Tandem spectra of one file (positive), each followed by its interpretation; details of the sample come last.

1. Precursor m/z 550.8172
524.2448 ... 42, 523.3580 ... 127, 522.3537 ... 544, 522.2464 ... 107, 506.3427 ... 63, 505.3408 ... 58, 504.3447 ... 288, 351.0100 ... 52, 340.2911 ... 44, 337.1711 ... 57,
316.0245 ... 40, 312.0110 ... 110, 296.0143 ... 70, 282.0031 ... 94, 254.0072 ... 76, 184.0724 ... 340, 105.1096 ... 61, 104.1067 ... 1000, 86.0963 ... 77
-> By mass alone: 104.1067 C5H14NO+, 86.0963 C5H12N+. Possible markers: 104.1067 (choline). Formula: undetermined. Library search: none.

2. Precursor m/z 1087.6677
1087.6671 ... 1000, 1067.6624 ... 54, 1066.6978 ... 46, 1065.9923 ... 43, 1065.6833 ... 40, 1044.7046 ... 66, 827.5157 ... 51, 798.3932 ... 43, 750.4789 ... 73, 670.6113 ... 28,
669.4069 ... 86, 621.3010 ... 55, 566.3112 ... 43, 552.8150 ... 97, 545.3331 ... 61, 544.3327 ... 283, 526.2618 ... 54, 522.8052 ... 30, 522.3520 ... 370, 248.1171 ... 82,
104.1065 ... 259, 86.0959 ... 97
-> Losses from the precursor: HF to 1067.6624. By mass alone: 104.1065 C5H14NO+, 86.0959 C5H12N+. Possible markers: 104.1065 (choline), 86.0959 (leucine or isoleucine immonium). Formula: undetermined. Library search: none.

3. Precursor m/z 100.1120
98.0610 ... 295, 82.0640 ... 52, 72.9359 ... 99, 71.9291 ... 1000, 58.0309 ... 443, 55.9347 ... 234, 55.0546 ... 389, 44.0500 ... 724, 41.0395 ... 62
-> C6H14N+; most likely C6H13N as [M+H]+. No structure assigned. Much of the strong signal is not assigned to this ion.

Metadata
Organism or sample type: Homo sapiens
Acquired on: 6545 Q-TOF LC/MS
Study: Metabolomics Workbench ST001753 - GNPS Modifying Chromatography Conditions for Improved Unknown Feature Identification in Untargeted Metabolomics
